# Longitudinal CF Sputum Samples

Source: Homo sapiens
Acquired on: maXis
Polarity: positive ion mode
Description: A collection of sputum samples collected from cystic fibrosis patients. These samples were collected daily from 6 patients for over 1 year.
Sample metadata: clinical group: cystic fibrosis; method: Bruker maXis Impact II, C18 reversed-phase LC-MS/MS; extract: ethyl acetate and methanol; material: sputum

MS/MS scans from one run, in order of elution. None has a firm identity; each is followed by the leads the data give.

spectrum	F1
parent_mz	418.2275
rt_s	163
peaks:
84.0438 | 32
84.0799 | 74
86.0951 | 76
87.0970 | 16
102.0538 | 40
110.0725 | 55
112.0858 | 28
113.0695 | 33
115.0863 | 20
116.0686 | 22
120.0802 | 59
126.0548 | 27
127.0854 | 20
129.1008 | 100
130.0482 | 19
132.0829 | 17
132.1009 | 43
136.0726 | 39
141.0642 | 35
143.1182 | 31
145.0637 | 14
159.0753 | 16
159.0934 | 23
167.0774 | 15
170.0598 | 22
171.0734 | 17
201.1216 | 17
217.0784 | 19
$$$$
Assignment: Ion formula probably C17H32N5O7+. The call may need more than this one scan. (p = 0.54).
Peak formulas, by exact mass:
- 84.0438 C4H6NO+
- 84.0799 C5H10N+
- 86.0951 C5H12N+
- 102.0538 C4H8NO2+
- 112.0858 C5H10N3+
- 113.0695 C5H9N2O+
- 115.0863 C5H11N2O+
- 120.0802 C8H10N+
- 126.0548 C6H8NO2+
- 127.0854 C6H11N2O+
- 129.1008 C6H13N2O+
- 130.0482 C5H8NO3+
- 132.1009 C6H14NO2+
- 141.0642 C6H9N2O2+
- 145.0637 C10H9O+
- 159.0753 C6H11N2O3+
- 170.0598 C11H8NO+
- 171.0734 C5H9N5O2+•
- 201.1216 C9H17N2O3+
- 217.0784 C6H11N5O4+•

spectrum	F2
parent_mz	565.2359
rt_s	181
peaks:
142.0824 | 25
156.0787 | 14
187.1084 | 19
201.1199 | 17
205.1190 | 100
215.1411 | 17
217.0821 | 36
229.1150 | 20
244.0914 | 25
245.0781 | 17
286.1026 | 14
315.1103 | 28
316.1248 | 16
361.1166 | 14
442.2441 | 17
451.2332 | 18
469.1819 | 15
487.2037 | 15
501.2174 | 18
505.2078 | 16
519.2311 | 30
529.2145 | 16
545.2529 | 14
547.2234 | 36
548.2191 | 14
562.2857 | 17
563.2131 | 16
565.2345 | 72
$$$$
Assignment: Mass differences fit H2O to 547.2234, 2 H2O to 529.2145, CH2O2 + H2O to 501.2174. No confident formula. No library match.

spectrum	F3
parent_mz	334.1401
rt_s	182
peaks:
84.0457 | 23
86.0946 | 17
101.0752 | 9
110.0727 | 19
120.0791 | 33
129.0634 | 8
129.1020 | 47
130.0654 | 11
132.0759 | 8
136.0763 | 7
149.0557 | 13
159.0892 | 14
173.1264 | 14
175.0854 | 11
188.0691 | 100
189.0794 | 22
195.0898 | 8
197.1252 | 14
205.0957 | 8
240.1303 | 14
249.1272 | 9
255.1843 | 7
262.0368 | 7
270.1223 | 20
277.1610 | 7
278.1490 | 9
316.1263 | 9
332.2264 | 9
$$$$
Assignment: Mass differences fit CH2O2 + H2O to 270.1223. Fragments with one fitting formula: 129.1020 C6H13N2O+. No confident formula. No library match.

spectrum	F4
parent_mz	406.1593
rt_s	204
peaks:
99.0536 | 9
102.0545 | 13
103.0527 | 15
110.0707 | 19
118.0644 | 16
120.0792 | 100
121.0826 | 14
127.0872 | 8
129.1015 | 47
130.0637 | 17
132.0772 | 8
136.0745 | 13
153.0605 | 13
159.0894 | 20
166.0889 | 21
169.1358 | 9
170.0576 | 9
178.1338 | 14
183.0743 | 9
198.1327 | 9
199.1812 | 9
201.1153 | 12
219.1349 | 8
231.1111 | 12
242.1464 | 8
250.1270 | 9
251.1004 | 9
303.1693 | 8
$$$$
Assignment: Fragments with one fitting formula: 130.0637 C9H8N+, 129.1015 C6H13N2O+, 118.0644 C8H8N+, 110.0707 C5H8N3+, 102.0545 C4H8NO2+. Often a marker: 130.0637 (indole methylene), 110.0707 (histidine immonium); isomers are possible. No confident formula. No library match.

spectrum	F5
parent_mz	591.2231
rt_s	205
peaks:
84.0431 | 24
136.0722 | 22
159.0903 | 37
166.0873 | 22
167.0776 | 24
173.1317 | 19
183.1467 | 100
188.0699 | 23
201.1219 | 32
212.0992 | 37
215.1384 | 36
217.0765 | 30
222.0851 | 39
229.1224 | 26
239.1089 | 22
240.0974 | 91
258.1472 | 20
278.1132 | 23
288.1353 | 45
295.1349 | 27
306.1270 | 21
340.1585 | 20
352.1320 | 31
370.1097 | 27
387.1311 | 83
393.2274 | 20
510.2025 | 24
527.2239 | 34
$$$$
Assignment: Fragments with one fitting formula: 173.1317 C13H17+, 159.0903 C10H11N2+. Often a marker: 159.0903 (tryptophan immonium); isomers are possible. No confident formula. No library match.

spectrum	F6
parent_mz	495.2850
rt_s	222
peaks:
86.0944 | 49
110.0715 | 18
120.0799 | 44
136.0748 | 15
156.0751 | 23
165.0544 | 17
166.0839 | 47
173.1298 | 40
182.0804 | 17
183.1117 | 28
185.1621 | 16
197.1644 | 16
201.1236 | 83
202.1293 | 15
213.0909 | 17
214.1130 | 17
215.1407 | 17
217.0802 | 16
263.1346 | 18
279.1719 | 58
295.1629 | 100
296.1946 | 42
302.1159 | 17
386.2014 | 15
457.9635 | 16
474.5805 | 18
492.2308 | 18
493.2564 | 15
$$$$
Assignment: Fragments with one fitting formula: 156.0751 C6H10N3O2+, 136.0748 C8H10NO+, 120.0799 C8H10N+. Often a marker: 136.0748 (tyrosine immonium), 120.0799 (phenylalanine immonium); isomers are possible. No confident formula. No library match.

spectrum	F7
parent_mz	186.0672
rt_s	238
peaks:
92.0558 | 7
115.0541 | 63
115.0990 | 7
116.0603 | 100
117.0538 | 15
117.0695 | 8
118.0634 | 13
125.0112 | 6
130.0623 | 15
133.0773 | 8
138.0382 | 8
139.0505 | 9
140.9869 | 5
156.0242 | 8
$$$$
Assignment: Ion formula probably C9H13ClNO+. Some main peaks are unassigned, so the spectrum may be mixed.

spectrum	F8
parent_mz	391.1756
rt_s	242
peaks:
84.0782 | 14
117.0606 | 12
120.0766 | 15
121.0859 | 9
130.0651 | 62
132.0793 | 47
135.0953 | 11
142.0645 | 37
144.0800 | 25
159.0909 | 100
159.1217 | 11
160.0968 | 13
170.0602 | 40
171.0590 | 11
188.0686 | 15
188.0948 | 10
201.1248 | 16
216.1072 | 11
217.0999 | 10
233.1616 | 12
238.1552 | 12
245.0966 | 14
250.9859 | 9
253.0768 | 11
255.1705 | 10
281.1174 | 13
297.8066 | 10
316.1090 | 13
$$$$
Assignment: Likely H-trp-trp-oh, NC(Cc1c[nH]c2ccccc12)C(=O)NC(Cc1c[nH]c2ccccc12)C(=O)O or a close isomer (C22H22N4O3, [M+H]+). (p = 0.74).
Peak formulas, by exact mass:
- 120.0766 C3H10N3O2+
- 121.0859 C5H13O3+
- 130.0651 C9H8N+
- 132.0793 C9H10N+
- 142.0645 C10H8N+
- 144.0800 C10H10N+
- 159.0909 C10H11N2+
- 188.0686 C11H10NO2+
- 201.1248 C12H15N3+•
- 217.0999 C17H13+
- 281.1174 C21H15N+•
Candidates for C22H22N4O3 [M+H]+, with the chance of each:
- H-trp-trp-oh, NC(Cc1c[nH]c2ccccc12)C(=O)NC(Cc1c[nH]c2ccccc12)C(=O)O (0.45)
- NC(Cc1c[nH]c2ccccc12)C(=O)OC(=O)C(N)Cc1c[nH]c2ccccc12 (0.04)
- none of these (0.51)

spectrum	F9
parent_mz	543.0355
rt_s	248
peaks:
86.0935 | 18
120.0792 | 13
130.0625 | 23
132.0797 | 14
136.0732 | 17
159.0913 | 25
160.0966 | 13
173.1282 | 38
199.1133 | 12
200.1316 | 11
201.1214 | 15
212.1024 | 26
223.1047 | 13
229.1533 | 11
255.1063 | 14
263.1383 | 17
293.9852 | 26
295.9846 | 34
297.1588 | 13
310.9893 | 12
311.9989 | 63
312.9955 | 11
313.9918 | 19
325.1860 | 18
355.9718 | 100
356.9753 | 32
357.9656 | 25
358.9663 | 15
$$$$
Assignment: Fragments with one fitting formula: 159.0913 C10H11N2+, 132.0797 C9H10N+. Often a marker: 159.0913 (tryptophan immonium); isomers are possible. No confident formula. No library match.

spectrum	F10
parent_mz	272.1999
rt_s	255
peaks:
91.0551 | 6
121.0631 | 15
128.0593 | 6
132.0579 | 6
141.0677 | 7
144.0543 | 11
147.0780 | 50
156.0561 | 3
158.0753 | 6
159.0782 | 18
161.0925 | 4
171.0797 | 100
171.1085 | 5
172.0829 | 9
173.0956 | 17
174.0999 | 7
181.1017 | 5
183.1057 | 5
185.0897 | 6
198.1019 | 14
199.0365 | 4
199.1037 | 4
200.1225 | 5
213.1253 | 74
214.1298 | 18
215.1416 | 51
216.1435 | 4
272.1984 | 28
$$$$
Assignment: Mass differences fit C3H9N to 213.1253. Candidate ion formulas, none certain: C18H26NO+, score 0.77. If right, neutral C18H25NO, [M+H]+. Assuming C18H26NO+: fragment formulas: 215.1416 C15H19O+, 213.1253 C15H17O+, 173.0956 C12H13O+, 171.0797 C12H11O+, 121.0631 C8H9O+. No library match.

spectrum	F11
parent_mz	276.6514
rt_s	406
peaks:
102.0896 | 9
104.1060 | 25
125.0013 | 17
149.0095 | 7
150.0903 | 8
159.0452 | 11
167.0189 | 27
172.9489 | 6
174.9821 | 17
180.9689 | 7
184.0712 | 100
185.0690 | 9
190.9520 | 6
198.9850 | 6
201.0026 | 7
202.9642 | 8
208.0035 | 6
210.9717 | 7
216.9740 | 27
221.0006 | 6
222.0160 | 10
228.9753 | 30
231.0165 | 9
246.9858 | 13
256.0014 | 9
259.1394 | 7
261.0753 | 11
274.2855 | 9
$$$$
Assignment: No confident formula. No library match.

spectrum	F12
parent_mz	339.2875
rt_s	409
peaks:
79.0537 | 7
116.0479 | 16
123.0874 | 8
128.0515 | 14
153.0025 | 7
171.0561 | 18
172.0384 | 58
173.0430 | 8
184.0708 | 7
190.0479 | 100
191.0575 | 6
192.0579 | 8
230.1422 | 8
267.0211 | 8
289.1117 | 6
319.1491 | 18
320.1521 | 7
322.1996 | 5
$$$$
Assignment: Ion formula probably C21H39O3+. Possibly formed in the source. Some main peaks are unassigned, so the spectrum may be mixed.

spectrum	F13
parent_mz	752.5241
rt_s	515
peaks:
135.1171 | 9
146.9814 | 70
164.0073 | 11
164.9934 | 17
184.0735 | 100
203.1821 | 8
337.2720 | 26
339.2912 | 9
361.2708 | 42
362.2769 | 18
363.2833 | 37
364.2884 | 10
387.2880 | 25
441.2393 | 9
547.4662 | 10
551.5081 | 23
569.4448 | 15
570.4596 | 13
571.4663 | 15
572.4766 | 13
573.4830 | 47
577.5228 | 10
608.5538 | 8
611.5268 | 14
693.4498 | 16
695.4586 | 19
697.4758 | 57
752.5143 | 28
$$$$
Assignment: Mass differences fit C3H9N to 693.4498. No confident formula. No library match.

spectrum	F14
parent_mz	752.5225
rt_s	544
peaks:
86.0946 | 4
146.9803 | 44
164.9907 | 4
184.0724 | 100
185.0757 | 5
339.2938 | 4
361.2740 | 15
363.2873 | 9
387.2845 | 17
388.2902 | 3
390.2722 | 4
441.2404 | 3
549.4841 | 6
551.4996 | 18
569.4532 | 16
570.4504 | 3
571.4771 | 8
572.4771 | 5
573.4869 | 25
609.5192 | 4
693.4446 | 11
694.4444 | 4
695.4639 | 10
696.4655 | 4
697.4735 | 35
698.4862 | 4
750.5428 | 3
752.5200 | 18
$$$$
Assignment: Ion formula probably C40H76NNaO8P+. (p = 0.53).
Peak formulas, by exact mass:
- 146.9803 C2H5NaO4P+
- 164.9907 C2H7NaO5P+
- 361.2740 C26H35N+•
- 363.2873 C23H39O3+
- 387.2845 C23H40NaO3+
- 569.4532 C37H61O4+
- 693.4446 C37H67NaO8P+ loss of C3H9N
- 752.5200 C40H76NNaO8P+ (precursor)

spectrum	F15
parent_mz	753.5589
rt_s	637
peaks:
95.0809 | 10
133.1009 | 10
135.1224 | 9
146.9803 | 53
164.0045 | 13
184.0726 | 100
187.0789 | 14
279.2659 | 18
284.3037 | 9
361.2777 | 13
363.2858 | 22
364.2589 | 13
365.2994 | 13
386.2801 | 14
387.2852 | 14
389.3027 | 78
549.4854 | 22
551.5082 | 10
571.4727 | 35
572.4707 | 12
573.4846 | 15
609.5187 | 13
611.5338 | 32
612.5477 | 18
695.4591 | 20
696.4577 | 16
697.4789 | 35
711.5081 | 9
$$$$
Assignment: Ion formula probably C43H79NO7P+. The selected precursor is its M+1 isotope peak. (p = 0.74)

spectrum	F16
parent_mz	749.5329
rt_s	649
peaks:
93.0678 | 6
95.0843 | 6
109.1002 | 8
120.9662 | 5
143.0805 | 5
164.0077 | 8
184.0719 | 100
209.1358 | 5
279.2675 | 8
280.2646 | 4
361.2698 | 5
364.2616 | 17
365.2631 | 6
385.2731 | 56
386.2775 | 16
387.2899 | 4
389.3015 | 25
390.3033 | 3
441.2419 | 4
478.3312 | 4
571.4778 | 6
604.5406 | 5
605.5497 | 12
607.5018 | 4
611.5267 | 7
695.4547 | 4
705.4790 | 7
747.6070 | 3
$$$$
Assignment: Fragments with one fitting formula: 109.1002 C8H13+, 95.0843 C7H11+. No confident formula. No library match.

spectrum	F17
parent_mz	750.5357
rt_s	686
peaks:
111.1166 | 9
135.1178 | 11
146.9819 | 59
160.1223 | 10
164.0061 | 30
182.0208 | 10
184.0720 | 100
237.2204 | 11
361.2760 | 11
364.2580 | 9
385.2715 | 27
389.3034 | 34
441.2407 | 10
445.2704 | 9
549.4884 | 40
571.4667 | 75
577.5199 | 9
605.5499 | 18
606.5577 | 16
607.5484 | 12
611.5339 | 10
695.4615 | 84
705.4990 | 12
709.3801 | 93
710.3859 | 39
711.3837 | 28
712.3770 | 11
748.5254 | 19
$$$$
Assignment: Ion formula probably C41H78NNaO7P+. Another ion of the same compound would help confirm this.

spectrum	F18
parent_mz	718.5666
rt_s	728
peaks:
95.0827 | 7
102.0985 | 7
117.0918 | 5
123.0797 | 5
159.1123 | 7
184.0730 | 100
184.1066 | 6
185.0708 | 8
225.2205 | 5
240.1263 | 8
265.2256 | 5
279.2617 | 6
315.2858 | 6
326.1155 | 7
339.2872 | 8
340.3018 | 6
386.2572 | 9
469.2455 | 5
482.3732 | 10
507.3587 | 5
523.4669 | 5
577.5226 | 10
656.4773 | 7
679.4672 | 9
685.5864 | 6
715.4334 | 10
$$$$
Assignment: Fragments with one fitting formula: 159.1123 C7H15N2O2+, 123.0797 C8H11O+. No confident formula. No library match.
